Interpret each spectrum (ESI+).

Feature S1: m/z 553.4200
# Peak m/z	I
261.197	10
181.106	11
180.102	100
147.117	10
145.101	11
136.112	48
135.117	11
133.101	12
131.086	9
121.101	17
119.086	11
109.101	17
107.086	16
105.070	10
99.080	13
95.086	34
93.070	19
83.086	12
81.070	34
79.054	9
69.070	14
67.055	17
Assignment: Ion formula probably C31H57N2O6+. Observed at 5.2 min.
Structure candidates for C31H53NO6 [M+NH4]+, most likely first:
- 33% CCCCCC=CC(C)=CC1CC(C)CC=CCCC(O)C(OC(N)=O)CCC(C)CC(O)C(C)C(=O)O1
- 67% not listed
Annotated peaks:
- 67.055 C5H7+
- 69.070 C5H9+
- 79.054 C6H7+
- 81.070 C6H9+
- 83.086 C6H11+
- 93.070 C7H9+
- 95.086 C7H11+
- 99.080 C6H11O+
- 105.070 C8H9+
- 107.086 C8H11+
- 109.101 C8H13+
- 119.086 C9H11+
- 131.086 C10H11+
- 135.117 C10H15+
- 136.112 C9H14N+
- 145.101 C11H13+
- 147.117 C11H15+
- 180.102 C10H14NO2+
- 261.197 C16H25N2O+

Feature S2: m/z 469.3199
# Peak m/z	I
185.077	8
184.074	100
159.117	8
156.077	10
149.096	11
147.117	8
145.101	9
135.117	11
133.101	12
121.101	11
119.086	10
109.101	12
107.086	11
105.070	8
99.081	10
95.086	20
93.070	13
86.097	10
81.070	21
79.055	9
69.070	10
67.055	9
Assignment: By mass alone: 159.117 C12H15+, 147.117 C11H15+, 145.101 C11H13+, 135.117 C10H15+, 119.086 C9H11+, 109.101 C8H13+, 107.086 C8H11+, 105.070 C8H9+, 95.086 C7H11+, 93.070 C7H9+, 86.097 C5H12N+, 81.070 C6H9+, 79.055 C6H7+, 69.070 C5H9+, 67.055 C5H7+. Formula: undetermined. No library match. Observed at 4.8 min.

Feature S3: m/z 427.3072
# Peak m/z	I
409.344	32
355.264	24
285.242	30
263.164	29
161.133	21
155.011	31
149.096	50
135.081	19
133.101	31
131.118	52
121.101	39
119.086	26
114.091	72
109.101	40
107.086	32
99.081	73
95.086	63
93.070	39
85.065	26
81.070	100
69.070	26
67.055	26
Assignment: By mass alone: 161.133 C12H17+, 119.086 C9H11+, 109.101 C8H13+, 107.086 C8H11+, 95.086 C7H11+, 93.070 C7H9+, 81.070 C6H9+, 69.070 C5H9+, 67.055 C5H7+. Ranked ion formulas (unconfirmed): C25H39N4O2+ (score 0.09, explains 91%). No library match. Observed at 4.8 min.

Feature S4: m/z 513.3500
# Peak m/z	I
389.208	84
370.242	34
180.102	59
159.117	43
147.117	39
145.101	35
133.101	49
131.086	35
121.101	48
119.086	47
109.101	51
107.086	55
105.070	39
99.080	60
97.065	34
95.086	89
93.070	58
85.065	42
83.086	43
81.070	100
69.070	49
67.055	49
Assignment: By mass alone: 159.117 C12H15+, 147.117 C11H15+, 145.101 C11H13+, 131.086 C10H11+, 119.086 C9H11+, 109.101 C8H13+, 107.086 C8H11+, 105.070 C8H9+, 95.086 C7H11+, 93.070 C7H9+, 83.086 C6H11+, 81.070 C6H9+, 69.070 C5H9+, 67.055 C5H7+. Formula: undetermined. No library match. Observed at 4.3 min.

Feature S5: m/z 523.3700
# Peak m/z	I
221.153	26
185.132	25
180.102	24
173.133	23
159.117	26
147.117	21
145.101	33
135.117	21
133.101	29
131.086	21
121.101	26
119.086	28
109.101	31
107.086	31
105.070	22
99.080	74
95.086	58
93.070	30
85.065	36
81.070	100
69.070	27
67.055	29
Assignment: By mass alone: 173.133 C13H17+, 159.117 C12H15+, 147.117 C11H15+, 145.101 C11H13+, 135.117 C10H15+, 131.086 C10H11+, 119.086 C9H11+, 109.101 C8H13+, 107.086 C8H11+, 105.070 C8H9+, 95.086 C7H11+, 93.070 C7H9+, 81.070 C6H9+, 69.070 C5H9+, 67.055 C5H7+. Ranked ion formulas (unconfirmed): C34H52O2P+ (score 0.45, explains 96%). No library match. Observed at 4.4 min.

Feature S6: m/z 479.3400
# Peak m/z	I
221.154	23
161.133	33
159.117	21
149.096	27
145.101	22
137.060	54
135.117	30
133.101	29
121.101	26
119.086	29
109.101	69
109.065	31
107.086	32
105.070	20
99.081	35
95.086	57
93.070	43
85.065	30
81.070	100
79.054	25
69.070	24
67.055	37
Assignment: Likely formula C28H46O6 ([M+H]+, ion C28H47O6+). Observed at 4.6 min.
Annotated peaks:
- 67.055 C5H7+
- 69.070 C5H9+
- 79.054 C6H7+
- 81.070 C6H9+
- 85.065 C5H9O+
- 93.070 C7H9+
- 95.086 C7H11+
- 99.081 C6H11O+
- 105.070 C8H9+
- 107.086 C8H11+
- 109.065 C7H9O+
- 109.101 C8H13+
- 119.086 C9H11+
- 135.117 C10H15+
- 137.060 C8H9O2+
- 145.101 C11H13+
- 149.096 C10H13O+
- 159.117 C12H15+
- 161.133 C12H17+
- 221.154 C14H21O2+

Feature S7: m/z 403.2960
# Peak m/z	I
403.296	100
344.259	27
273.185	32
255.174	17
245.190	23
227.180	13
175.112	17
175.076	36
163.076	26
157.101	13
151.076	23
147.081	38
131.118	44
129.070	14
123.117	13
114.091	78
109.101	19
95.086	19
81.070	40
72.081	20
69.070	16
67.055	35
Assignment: Ion formula probably C24H39N2O3+. Observed at 4.8 min.
Annotated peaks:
- 67.055 C5H7+
- 69.070 C5H9+
- 72.081 C4H10N+
- 81.070 C6H9+
- 95.086 C7H11+
- 109.101 C8H13+
- 114.091 C6H12NO+
- 123.117 C9H15+
- 129.070 C10H9+
- 131.118 C6H15N2O+
- 147.081 C10H11O+
- 151.076 C9H11O2+
- 157.101 C12H13+
- 163.076 C10H11O2+
- 175.076 C11H11O2+
- 175.112 C12H15O+
- 227.180 C17H23+ (loss of C7H16N2O3)
- 245.190 C17H25O+ (loss of C7H14N2O2)
- 255.174 C18H23O+ (loss of C6H16N2O2)
- 273.185 C18H25O2+ (loss of C6H14N2O)
- 344.259 C22H34NO2+ (loss of C2H5NO)
- 403.296 C24H39N2O3+ precursor

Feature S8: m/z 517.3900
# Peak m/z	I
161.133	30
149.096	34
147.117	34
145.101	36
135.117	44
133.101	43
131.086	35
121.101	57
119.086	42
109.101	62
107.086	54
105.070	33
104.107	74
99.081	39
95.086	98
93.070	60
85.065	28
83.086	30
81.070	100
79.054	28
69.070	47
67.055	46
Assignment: Ion formula probably C32H53O5+. This ion alone may not settle the call. Observed at 5.2 min.
Annotated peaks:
- 67.055 C5H7+
- 69.070 C5H9+
- 79.054 C6H7+
- 81.070 C6H9+
- 83.086 C6H11+
- 85.065 C5H9O+
- 93.070 C7H9+
- 95.086 C7H11+
- 99.081 C6H11O+
- 105.070 C8H9+
- 107.086 C8H11+
- 109.101 C8H13+
- 119.086 C9H11+
- 131.086 C10H11+
- 135.117 C10H15+
- 145.101 C11H13+
- 147.117 C11H15+
- 149.096 C10H13O+
- 161.133 C12H17+

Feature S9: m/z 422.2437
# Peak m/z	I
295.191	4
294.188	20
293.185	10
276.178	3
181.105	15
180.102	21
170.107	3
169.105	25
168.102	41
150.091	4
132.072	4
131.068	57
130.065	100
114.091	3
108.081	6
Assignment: Likely formula C25H31N3O3 ([M+H]+, ion C25H32N3O3+). Observed at 4.3 min.
Annotated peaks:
- 108.081 C7H10N+
- 130.065 C9H8N+
- 168.102 C9H14NO2+
- 180.102 C10H14NO2+
- 293.185 C16H25N2O3+ (loss of C9H7N)

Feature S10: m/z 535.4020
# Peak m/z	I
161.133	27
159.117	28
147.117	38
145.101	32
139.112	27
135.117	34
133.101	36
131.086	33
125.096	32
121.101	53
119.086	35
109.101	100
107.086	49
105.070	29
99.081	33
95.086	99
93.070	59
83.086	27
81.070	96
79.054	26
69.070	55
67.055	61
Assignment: Likely formula C32H54O6 ([M+H]+, ion C32H55O6+). Observed at 5.1 min.
Structure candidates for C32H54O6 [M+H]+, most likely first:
- 21% C=CC=CC(C)C1OC(=O)CCC=CC(C)C(O)CC(O)C=CC(C)C(O)C(C)CC(C)CCC(O)C1C
- 3% C=CC=CC(C)C(O)C(C)C1CCC(C)CC(C)C(O)C(C)C=CC(O)CC(O)C(C)C=CCCC(=O)O1
- 76% not listed
Annotated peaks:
- 67.055 C5H7+
- 69.070 C5H9+
- 79.054 C6H7+
- 81.070 C6H9+
- 83.086 C6H11+
- 93.070 C7H9+
- 95.086 C7H11+
- 99.081 C6H11O+
- 105.070 C8H9+
- 107.086 C8H11+
- 109.101 C8H13+
- 119.086 C9H11+
- 125.096 C8H13O+
- 131.086 C10H11+
- 135.117 C10H15+
- 139.112 C9H15O+
- 145.101 C11H13+
- 147.117 C11H15+
- 159.117 C12H15+
- 161.133 C12H17+

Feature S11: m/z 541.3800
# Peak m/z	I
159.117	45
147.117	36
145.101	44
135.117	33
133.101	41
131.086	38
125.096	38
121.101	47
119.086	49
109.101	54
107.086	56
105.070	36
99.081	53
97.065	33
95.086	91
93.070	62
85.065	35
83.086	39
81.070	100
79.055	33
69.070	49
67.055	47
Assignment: By mass alone: 159.117 C12H15+, 147.117 C11H15+, 145.101 C11H13+, 135.117 C10H15+, 131.086 C10H11+, 119.086 C9H11+, 109.101 C8H13+, 107.086 C8H11+, 105.070 C8H9+, 95.086 C7H11+, 93.070 C7H9+, 83.086 C6H11+, 81.070 C6H9+, 79.055 C6H7+, 69.070 C5H9+, 67.055 C5H7+. Ranked ion formulas (unconfirmed): C34H54O3P+ (score 0.09, explains 100%). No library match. Observed at 4.6 min.

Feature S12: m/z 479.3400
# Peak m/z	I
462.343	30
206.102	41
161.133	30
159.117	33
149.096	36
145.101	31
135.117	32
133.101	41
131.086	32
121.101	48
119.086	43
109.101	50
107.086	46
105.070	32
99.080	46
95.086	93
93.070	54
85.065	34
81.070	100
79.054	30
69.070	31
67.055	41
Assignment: Likely formula C28H46O6 ([M+H]+, ion C28H47O6+). Observed at 4.8 min.
Annotated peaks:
- 67.055 C5H7+
- 69.070 C5H9+
- 79.054 C6H7+
- 81.070 C6H9+
- 85.065 C5H9O+
- 93.070 C7H9+
- 95.086 C7H11+
- 99.080 C6H11O+
- 105.070 C8H9+
- 107.086 C8H11+
- 109.101 C8H13+
- 119.086 C9H11+
- 131.086 C10H11+
- 135.117 C10H15+
- 145.101 C11H13+
- 149.096 C10H13O+
- 159.117 C12H15+
- 161.133 C12H17+

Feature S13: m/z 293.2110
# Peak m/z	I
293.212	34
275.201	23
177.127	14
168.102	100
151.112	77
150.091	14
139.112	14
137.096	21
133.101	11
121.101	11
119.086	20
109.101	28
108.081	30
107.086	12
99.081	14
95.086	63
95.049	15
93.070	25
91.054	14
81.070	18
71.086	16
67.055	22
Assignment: Composition C18H29O3+; not identified further. Observed at 4.8 min.
Annotated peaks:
- 67.055 C5H7+
- 71.086 C5H11+
- 81.070 C6H9+
- 91.054 C7H7+
- 93.070 C7H9+
- 95.049 C6H7O+ (loss of C12H22O2)
- 95.086 C7H11+ (loss of C11H18O3)
- 99.081 C6H11O+ (loss of C12H18O2)
- 107.086 C8H11+ (loss of C10H18O3)
- 109.101 C8H13+ (loss of C10H16O3)
- 119.086 C9H11+ (loss of C9H18O3)
- 137.096 C9H13O+ (loss of C9H16O2)
- 139.112 C9H15O+ (loss of C9H14O2)
- 151.112 C10H15O+ (loss of C8H14O2)
- 177.127 C12H17O+ (loss of C6H12O2)
- 275.201 C18H27O2+ (loss of H2O)
- 293.212 C18H29O3+ precursor

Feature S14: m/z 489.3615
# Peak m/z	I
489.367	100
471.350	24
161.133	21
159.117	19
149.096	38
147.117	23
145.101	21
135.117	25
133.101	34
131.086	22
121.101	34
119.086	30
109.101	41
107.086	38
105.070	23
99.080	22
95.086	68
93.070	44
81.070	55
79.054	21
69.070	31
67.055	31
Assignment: Precursor loses H2O to 471.350. By mass alone: 161.133 C12H17+, 159.117 C12H15+, 147.117 C11H15+, 145.101 C11H13+, 135.117 C10H15+, 131.086 C10H11+, 119.086 C9H11+, 109.101 C8H13+, 107.086 C8H11+, 105.070 C8H9+, 95.086 C7H11+, 93.070 C7H9+, 81.070 C6H9+, 79.054 C6H7+, 69.070 C5H9+, 67.055 C5H7+. Ranked ion formulas (unconfirmed): C27H53O5S+ (score 0.25, explains 100%). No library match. Observed at 5.1 min.

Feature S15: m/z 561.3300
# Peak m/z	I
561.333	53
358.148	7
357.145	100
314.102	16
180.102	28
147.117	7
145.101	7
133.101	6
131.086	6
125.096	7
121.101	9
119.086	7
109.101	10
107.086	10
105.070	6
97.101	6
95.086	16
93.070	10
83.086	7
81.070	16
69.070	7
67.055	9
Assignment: By mass alone: 147.117 C11H15+, 145.101 C11H13+, 131.086 C10H11+, 119.086 C9H11+, 109.101 C8H13+, 107.086 C8H11+, 105.070 C8H9+, 97.101 C7H13+, 95.086 C7H11+, 93.070 C7H9+, 83.086 C6H11+, 81.070 C6H9+, 69.070 C5H9+, 67.055 C5H7+. Formula: undetermined. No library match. Observed at 5.1 min.

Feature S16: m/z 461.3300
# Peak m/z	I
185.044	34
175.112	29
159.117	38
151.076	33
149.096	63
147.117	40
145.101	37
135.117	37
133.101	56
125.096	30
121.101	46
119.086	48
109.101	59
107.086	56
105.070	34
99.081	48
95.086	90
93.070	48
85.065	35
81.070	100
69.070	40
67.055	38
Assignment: By mass alone: 159.117 C12H15+, 147.117 C11H15+, 145.101 C11H13+, 135.117 C10H15+, 119.086 C9H11+, 109.101 C8H13+, 107.086 C8H11+, 105.070 C8H9+, 95.086 C7H11+, 93.070 C7H9+, 81.070 C6H9+, 69.070 C5H9+, 67.055 C5H7+. Ranked ion formulas (unconfirmed): C25H49O5S+ (score 0.35, explains 100%). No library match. Observed at 4.4 min.

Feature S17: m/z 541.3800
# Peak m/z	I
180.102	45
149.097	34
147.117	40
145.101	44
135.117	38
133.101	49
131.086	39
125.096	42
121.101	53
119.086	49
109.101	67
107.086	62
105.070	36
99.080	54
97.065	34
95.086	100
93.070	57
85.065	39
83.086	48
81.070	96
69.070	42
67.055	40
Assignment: By mass alone: 149.097 C10H13O+, 147.117 C11H15+, 145.101 C11H13+, 135.117 C10H15+, 131.086 C10H11+, 119.086 C9H11+, 109.101 C8H13+, 107.086 C8H11+, 105.070 C8H9+, 95.086 C7H11+, 93.070 C7H9+, 83.086 C6H11+, 81.070 C6H9+, 69.070 C5H9+, 67.055 C5H7+. Formula: undetermined. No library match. Observed at 4.4 min.

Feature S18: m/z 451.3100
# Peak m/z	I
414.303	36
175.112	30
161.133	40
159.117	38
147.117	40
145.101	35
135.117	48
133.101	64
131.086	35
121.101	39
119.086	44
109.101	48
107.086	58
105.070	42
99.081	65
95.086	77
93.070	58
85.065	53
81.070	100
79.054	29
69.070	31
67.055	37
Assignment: By mass alone: 161.133 C12H17+, 159.117 C12H15+, 147.117 C11H15+, 145.101 C11H13+, 135.117 C10H15+, 131.086 C10H11+, 119.086 C9H11+, 109.101 C8H13+, 107.086 C8H11+, 105.070 C8H9+, 95.086 C7H11+, 93.070 C7H9+, 81.070 C6H9+, 79.054 C6H7+, 69.070 C5H9+, 67.055 C5H7+. Formula: undetermined. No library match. Observed at 4.4 min.

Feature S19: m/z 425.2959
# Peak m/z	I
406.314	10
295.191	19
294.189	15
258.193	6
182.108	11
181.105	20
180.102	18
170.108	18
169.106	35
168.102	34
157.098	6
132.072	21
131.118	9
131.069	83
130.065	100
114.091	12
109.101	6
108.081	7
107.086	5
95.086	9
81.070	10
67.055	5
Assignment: By mass alone: 130.065 C9H8N+, 109.101 C8H13+, 108.081 C7H10N+, 107.086 C8H11+, 95.086 C7H11+, 81.070 C6H9+, 67.055 C5H7+. Often a marker: 130.065 (indole methylene); isomers are possible. Formula: undetermined. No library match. Observed at 4.2 min.

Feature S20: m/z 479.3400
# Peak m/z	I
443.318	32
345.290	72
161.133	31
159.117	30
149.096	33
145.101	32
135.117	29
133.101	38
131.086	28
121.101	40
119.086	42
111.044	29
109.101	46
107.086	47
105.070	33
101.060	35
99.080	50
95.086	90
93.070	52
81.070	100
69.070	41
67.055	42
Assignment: Likely formula C28H46O6 ([M+H]+, ion C28H47O6+). Observed at 5.0 min.
Annotated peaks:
- 67.055 C5H7+
- 69.070 C5H9+
- 81.070 C6H9+
- 93.070 C7H9+
- 95.086 C7H11+
- 99.080 C6H11O+
- 101.060 C5H9O2+
- 105.070 C8H9+
- 107.086 C8H11+
- 109.101 C8H13+
- 111.044 C6H7O2+
- 119.086 C9H11+
- 131.086 C10H11+
- 135.117 C10H15+
- 145.101 C11H13+
- 149.096 C10H13O+
- 159.117 C12H15+
- 161.133 C12H17+
- 443.318 C28H43O4+ (loss of 2 H2O)

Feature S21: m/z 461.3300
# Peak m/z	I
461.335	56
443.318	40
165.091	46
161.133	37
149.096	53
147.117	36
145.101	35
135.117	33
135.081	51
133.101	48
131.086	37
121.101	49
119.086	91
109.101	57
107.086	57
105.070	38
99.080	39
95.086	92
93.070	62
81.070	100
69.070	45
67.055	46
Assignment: Precursor loses H2O to 443.318. By mass alone: 161.133 C12H17+, 147.117 C11H15+, 145.101 C11H13+, 135.117 C10H15+, 131.086 C10H11+, 119.086 C9H11+, 109.101 C8H13+, 107.086 C8H11+, 105.070 C8H9+, 95.086 C7H11+, 93.070 C7H9+, 81.070 C6H9+, 69.070 C5H9+, 67.055 C5H7+. Ranked ion formulas (unconfirmed): C25H49O5S+ (score 0.37, explains 100%). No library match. Observed at 4.9 min.

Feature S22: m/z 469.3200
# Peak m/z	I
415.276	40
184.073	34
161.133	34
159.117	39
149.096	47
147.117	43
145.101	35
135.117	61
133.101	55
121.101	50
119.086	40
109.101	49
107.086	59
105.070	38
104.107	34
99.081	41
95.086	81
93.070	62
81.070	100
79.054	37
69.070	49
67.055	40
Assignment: By mass alone: 161.133 C12H17+, 159.117 C12H15+, 147.117 C11H15+, 145.101 C11H13+, 135.117 C10H15+, 119.086 C9H11+, 109.101 C8H13+, 107.086 C8H11+, 105.070 C8H9+, 104.107 C5H14NO+, 95.086 C7H11+, 93.070 C7H9+, 81.070 C6H9+, 79.054 C6H7+, 69.070 C5H9+, 67.055 C5H7+. Often a marker: 104.107 (choline); isomers are possible. Formula: undetermined. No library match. Observed at 4.9 min.

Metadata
Source: Homo sapiens
Acquired on: Q Exactive
This injection: extract: ethanol-water (9:1); method: C18 positive ESI, Q Exactive; clinical group: healthy; material: feces
Project: Amerindians UrbanizationGradient
